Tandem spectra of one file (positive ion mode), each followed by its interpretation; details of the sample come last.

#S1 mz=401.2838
strong (>30%): 401.2813 [precursor]
medium (5-30%): 201.1118 221.0964 247.1120 261.1264 [C19H17O+] 289.1586 [C21H21O+] 385.2515 [C28H33O+ loss of CH4]
weak (<5%): 83.0849 [C6H11+] 123.0799 [C8H11O+] 262.1350 [C19H18O+•] 263.1424 [C19H19O+] 275.1432 303.1761 309.2199 [C22H29O+ loss of C7H8]
ID: Tentative composition C29H37O+. Retention 11.5 min.

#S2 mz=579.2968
strong (>30%): 564.2717 [C34H36N4O4+•] 565.2748
medium (5-30%): 422.2445 579.2951 [precursor]
weak (<5%): 421.2380 [C28H29N4+] 477.2250 508.2826 [C34H38NO3+ loss of CHN3O] 536.2778 547.2696 [C34H35N4O3+ loss of CH4O]
ID: Ion C35H39N4O4+, likely [M+H]+ of C35H38N4O4; structure open. Retention 11.5 min.
Chance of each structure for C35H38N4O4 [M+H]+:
  CCC1=C(C)C2=NC1=CC1=C(C)C3=C(O)CC(=C4NC(=C(C)C5=NC(=C2)C(C(C)=O)=C5C)C(C)C4CCC(=O)OC)C3=N1 (0.14)
  CCC(O)=C1C2=NC(=C1C)C=C1NC(=C3CC(=O)C4=C(C)C(=CC5=NC(=C2)C(C)=C5CC)N=C34)C(CCC(=O)OC)C1C (0.09)
  other (0.77)

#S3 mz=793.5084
strong (>30%): 793.5035 [precursor]
medium (5-30%): 313.2379 411.1384 481.2754 [C24H42NaO8+] 531.3854 535.3204 [C28H48NaO8+] 611.3540 681.3724
weak (<5%): 95.9605 120.0061 275.8490 282.0170 323.0833 473.4088
ID: Ion C42H74NaO12+, likely [M+Na]+ of C42H74O12; structure open. A better scan would help confirm this. Retention 11.4 min.

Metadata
Source given for the study: environmental samples
MS platform: LTQ Orbitrap Elite
Run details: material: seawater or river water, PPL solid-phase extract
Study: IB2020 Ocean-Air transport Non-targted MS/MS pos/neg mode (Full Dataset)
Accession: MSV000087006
